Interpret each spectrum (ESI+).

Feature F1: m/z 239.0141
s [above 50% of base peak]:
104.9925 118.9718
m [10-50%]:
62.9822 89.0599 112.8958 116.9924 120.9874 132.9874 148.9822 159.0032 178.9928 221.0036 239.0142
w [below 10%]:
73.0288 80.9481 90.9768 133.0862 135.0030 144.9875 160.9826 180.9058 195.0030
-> Mass differences fit H2O to 221.0036, C2H4O2 to 178.9928, C6H8O6 to 62.9822. Small ions: 73.0288 C3H5O2+. RT = 16 s

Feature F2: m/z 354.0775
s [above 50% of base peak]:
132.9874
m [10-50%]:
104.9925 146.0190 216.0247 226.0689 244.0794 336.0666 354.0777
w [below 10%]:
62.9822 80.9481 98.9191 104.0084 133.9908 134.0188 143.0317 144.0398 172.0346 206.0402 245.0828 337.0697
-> Mass differences fit H2O to 336.0666. Formula candidates: C10H16N3O11+ (79% of fragment height). RT = 16 s

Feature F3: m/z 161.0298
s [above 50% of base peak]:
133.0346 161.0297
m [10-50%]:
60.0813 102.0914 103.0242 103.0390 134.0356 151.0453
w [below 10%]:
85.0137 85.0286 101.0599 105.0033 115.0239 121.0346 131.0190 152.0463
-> Reads as magnesium adduct ion (MgC4H9O5+). Estimated probability 0.94. RT = 17 s

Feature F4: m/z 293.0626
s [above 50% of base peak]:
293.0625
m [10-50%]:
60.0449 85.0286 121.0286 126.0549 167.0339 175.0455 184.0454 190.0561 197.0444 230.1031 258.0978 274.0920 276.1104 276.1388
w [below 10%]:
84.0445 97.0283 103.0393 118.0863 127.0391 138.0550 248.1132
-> Reads as calcium adduct ion (CaC6H18N2O7Na+). Estimated probability 0.54. RT = 17 s

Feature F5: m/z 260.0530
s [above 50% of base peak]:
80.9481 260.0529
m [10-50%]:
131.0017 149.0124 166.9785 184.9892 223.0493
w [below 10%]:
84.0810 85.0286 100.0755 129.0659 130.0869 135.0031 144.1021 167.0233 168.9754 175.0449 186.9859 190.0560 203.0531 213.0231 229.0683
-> Ion formula probably C6H15NO8P+. This scan alone may not settle the call. Much of the strong signal is not assigned to this ion. RT = 17 s

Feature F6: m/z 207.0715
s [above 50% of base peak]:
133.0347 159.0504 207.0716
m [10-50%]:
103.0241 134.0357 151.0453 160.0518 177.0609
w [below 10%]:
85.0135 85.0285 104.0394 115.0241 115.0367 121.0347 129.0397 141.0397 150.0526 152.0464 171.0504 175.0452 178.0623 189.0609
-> Mass differences fit H2O to 189.0609, CH2O to 177.0609, 2 H2O to 171.0504. RT = 17 s

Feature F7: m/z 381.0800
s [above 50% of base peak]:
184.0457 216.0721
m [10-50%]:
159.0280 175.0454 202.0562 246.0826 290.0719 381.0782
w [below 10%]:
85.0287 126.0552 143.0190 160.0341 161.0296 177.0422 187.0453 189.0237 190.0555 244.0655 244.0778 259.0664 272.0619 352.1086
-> Ion formula probably C12H22KO11+. This scan alone may not settle the call. Much of the strong signal is not assigned to this ion. RT = 18 s

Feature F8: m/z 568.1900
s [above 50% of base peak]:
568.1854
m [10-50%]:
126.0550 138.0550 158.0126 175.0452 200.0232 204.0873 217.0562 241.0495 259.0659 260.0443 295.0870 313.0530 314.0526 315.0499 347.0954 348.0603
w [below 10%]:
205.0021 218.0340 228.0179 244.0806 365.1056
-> Unassigned. RT = 19 s

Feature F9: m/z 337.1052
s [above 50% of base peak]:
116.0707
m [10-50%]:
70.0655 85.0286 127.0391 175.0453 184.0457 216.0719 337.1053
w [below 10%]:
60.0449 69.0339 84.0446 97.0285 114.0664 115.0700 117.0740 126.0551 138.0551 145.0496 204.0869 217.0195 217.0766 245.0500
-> Small ions: 116.0707 C5H10NO2+, 85.0286 C4H5O2+, 70.0655 C4H8N+, 69.0339 C4H5O+. Possible markers: 70.0655 (proline immonium). RT = 19 s

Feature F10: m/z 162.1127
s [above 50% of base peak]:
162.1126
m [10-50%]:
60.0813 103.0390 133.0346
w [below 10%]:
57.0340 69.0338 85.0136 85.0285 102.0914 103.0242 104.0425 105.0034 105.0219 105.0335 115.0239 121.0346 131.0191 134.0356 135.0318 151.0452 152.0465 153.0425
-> Composition C7H16NO3+; not identified further. RT = 19 s

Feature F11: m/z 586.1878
s [above 50% of base peak]:
175.0453 184.0456 [C4H10NO7+] 365.0995 [C19H18NaO6+] 378.1248
m [10-50%]:
176.0466 185.0461 202.0560 [C4H12NO8+] 203.0399 [C4H11O9+] 216.0721 [C5H14NO8+] 217.0561 [C5H13O9+] 244.0802 [C8H15NNaO6+] 245.0506 [C6H13O10+] 259.0663 [C7H15O10+] 295.0869 314.0830 332.0951 [C11H19NNaO9+] 366.0991 379.1272
w [below 10%]:
138.0551 [C7H8NO2+] 187.0453 [C4H11O8+] 189.0246 [C3H9O9+] 260.0683
-> Ion formula probably C27H33NNaO12+. This scan alone may not settle the call. Estimated probability 0.79. RT = 19 s

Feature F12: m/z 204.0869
s [above 50% of base peak]:
126.0550 [C6H8NO2+ (C2H6O3 lost)] 138.0550 [C7H8NO2+ (CH6O3 lost)]
m [10-50%]:
84.0445 [C4H6NO+ (C4H8O4 lost)] 85.0285 [C4H5O2+ (C4H9NO3 lost)] 100.0757 [C5H10NO+ (C3H4O4 lost)] 144.0656 [C6H10NO3+ (C2H4O2 lost)] 168.0656 [C8H10NO3+ (2 H2O lost)]
w [below 10%]:
60.0449 [C2H6NO+ (C6H8O4 lost)] 60.0812 [C3H10N+ (C5H4O5 lost)] 70.0655 96.0444 [C5H6NO+ (C3H8O4 lost)] 97.0284 98.0601 [C5H8NO+ (C3H6O4 lost)] 109.0285 116.0706 [C5H10NO2+ (C3H4O3 lost)] 126.0913 127.0390 127.0584 139.0585 145.0497 [C6H9O4+ (C2H5NO lost)] 186.0762 [C8H12NO4+ (H2O lost)] 204.0873 [C8H14NO5+ precursor]
-> Tentatively N-acetylglucosamine, CC(=O)NC1C(O)OC(CO)C(O)C1O (C8H15NO6, [M+H-H2O]+). Estimated probability 0.56. RT = 20 s.
Structure candidates, most likely first: N-acetylglucosamine, CC(=O)NC1C(O)OC(CO)C(O)C1O as [M+H-H2O]+: 0.56; N-Acetyl-glucopyranosylamine, CC(=O)NC1OC(CO)C(O)C(O)C1O as [M+H-H2O]+: 0.09; CC1=NC2C(O1)OC(CO)C(O)C2O as [M+H]+: 0.03; none of these: 0.32

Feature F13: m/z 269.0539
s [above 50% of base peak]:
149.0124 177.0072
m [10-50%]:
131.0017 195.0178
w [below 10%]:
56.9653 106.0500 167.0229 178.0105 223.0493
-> Reads as metal adduct ion. Estimated probability 0.77. RT = 20 s

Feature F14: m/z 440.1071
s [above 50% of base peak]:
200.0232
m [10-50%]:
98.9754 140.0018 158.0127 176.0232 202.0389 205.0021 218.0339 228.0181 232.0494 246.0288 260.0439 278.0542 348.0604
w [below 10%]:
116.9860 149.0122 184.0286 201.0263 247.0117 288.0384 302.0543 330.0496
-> Reads as metal adduct ion. Estimated probability 0.52. RT = 20 s

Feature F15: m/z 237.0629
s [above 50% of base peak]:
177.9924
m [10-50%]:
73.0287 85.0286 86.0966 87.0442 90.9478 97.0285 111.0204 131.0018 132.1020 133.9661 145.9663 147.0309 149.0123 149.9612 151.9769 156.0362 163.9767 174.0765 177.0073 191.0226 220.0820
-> Small ions: 87.0442 C4H7O2+, 86.0966 C5H12N+, 85.0286 C4H5O2+, 73.0287 C3H5O2+. Possible markers: 86.0966 (leucine or isoleucine immonium). RT = 21 s

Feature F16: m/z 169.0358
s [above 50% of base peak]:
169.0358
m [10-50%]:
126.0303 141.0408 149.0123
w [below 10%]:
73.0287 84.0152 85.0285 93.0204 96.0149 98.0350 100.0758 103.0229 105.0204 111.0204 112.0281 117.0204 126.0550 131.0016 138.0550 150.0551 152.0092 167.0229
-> Tentatively Uric acid, O=c1[nH]c(=O)c2[nH]c(O)nc2[nH]1 (C5H4N4O3, [M+H]+). RT = 22 s

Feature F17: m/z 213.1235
s [above 50% of base peak]:
70.0655 [C4H8N+ (C6H9NO3 lost)]
m [10-50%]:
116.0707 [C5H10NO2+ (C5H7NO lost)] 213.1236 [C10H17N2O3+ precursor]
w [below 10%]:
71.0688
-> Likely Pro-Pro, O=C(O)C1CCCN1C(=O)C1CCCN1 or a close isomer (C10H16N2O3, [M+H]+). Estimated probability 0.74. RT = 22 s.
Structure candidates for C10H16N2O3 [M+H]+, most likely first: Pro-Pro, O=C(O)C1CCCN1C(=O)C1CCCN1: 0.74; none of these: 0.26

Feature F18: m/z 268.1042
s [above 50% of base peak]:
136.0619 [C5H6N5+ (C5H8O4 lost)]
m [10-50%]:
137.0459 [C5H5N4O+ (C5H9NO3 lost)] 177.0072
w [below 10%]:
131.0017 137.0659 149.0123 152.0569 [C5H6N5O+ (C5H8O3 lost)] 195.0177 268.1033 [C10H14N5O4+ precursor]
-> Tentatively Adenosine, Nc1ncnc2c1ncn2C1OC(CO)C(O)C1O (C10H13N5O4, [M+H]+). Class: Purine nucleosides. Estimated probability 0.66. RT = 23 s.
Structure candidates for C10H13N5O4 [M+H]+, most likely first: Adenosine, Nc1ncnc2c1ncn2C1OC(CO)C(O)C1O: 0.66; none of these: 0.34

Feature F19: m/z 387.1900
s [above 50% of base peak]:
86.0967 [C5H12N+] 89.0599 [C4H9O2+] 132.1021 [C6H14NO2+]
m [10-50%]:
84.0810 [C5H10N+] 133.0861 [C6H13O3+] 371.2283 387.1880 [C16H27N4O7+ precursor]
w [below 10%]:
84.0446 [C4H6NO+] 87.0443 [C4H7O2+] 87.0999 130.0863 [C6H12NO2+] 133.1055 136.0759 [C8H10NO+] 165.0547 [C9H9O3+] 167.1181 177.1125 182.0813 [C9H12NO3+] 203.0528 213.1241 [C10H17N2O3+ (C6H10N2O4 lost)] 223.0723 306.1446 [C15H20N3O4+ (CH7NO3 lost)] 324.1558 [C15H22N3O5+ (CH5NO2 lost)]
-> Ion formula probably C16H27N4O7+. Estimated probability 0.66. RT = 24 s

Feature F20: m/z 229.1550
s [above 50% of base peak]:
229.1550 [C11H21N2O3+ precursor]
m [10-50%]:
142.0865 [C7H12NO2+ (C4H9NO lost)]
w [below 10%]:
58.0657 [C3H8N+ (C8H13NO3 lost)] 60.0813 [C3H10N+ (C8H11NO3 lost)] 70.0655 [C4H8N+ (C7H13NO3 lost)] 72.0809 97.0650 [C6H9O+ (C5H12N2O2 lost)] 99.0441 100.0759 [C5H10NO+ (C6H11NO2 lost)] 113.0347 [C4H5N2O2+ (C7H16O lost)] 114.0552 [C5H8NO2+ (C6H13NO lost)] 114.0663 117.0548 [C5H9O3+ (C6H12N2 lost)] 124.0758 [C7H10NO+ (C4H11NO2 lost)] 143.0901 170.0814 [C8H12NO3+ (C3H9N lost)] 184.0602 209.0602
-> Tentatively Tmap, CC(C(=O)N1CCCC1C(=O)[O-])[N+](C)(C)C (C11H21N2O3, [M]+). Estimated probability 0.70. RT = 24 s.
Structure candidates for C11H20N2O3 [M]+, most likely first: Tmap, CC(C(=O)N1CCCC1C(=O)[O-])[N+](C)(C)C: 0.70; none of these: 0.30

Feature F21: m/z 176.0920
s [above 50% of base peak]:
84.0446 [C4H6NO+ (C3H8O3 lost)] 130.0500 [C5H8NO3+ (C2H6O lost)] 130.0864 [C6H12NO2+ (CH2O2 lost)]
m [10-50%]:
131.0016 149.0124 176.0920 [C7H14NO4+ precursor]
w [below 10%]:
56.0500 [C3H6N+ (C4H8O4 lost)] 56.9653 70.0655 72.0812 85.0286 [C4H5O2+ (C3H9NO2 lost)] 85.0479 87.0442 [C4H7O2+ (C3H7NO2 lost)] 100.9911 102.0551 [C4H8NO2+ (C3H6O2 lost)] 131.0340 [C5H7O4+ (C2H7N lost)] 131.0535 131.0899 159.0654 [C7H11O4+ (NH3 lost)] 167.0229
-> Tentatively Poly(gamma-ethyl L-glutamate), CCOC(=O)CCC(N)C(=O)O (C7H13NO4, [M+H]+). Estimated probability 0.59. RT = 24 s.
Structure candidates for C7H13NO4 [M+H]+, most likely first: Poly(gamma-ethyl L-glutamate), CCOC(=O)CCC(N)C(=O)O: 0.59; none of these: 0.41

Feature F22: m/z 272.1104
s [above 50% of base peak]:
272.1105 [C10H19NNaO6+ precursor]
m [10-50%]:
70.0655 [C4H8N+] 139.0504
w [below 10%]:
57.0341 [C3H5O+] 60.0562 75.0444 [C3H7O2+ (C7H12NNaO4 lost)] 84.0811 [C5H10N+ (C5H9NaO6 lost)] 85.0286 [C4H5O2+ (C6H14NNaO4 lost)] 86.0967 [C5H12N+ (C5H7NaO6 lost)] 93.0548 [C3H9O3+ (C7H10NNaO3 lost)] 112.0870 116.0708 [C5H10NO2+ (C5H9NaO4 lost)] 137.0458 175.1195 181.0001 183.0771 209.1288 213.1239 229.1188 231.0838 [C8H16NaO6+ (C2H3N lost)] 253.1172 255.1427
-> Ion formula probably C10H19NNaO6+. Another ion of the same compound would help confirm this. Estimated probability 0.89. RT = 25 s

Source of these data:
Species: Homo sapiens
Mass spectrometer: Q Exactive
Run details: extract: ethanol-water (9:1); time: day 1; method: C18 reverse phase, positive ESI, Q Exactive; material: feces
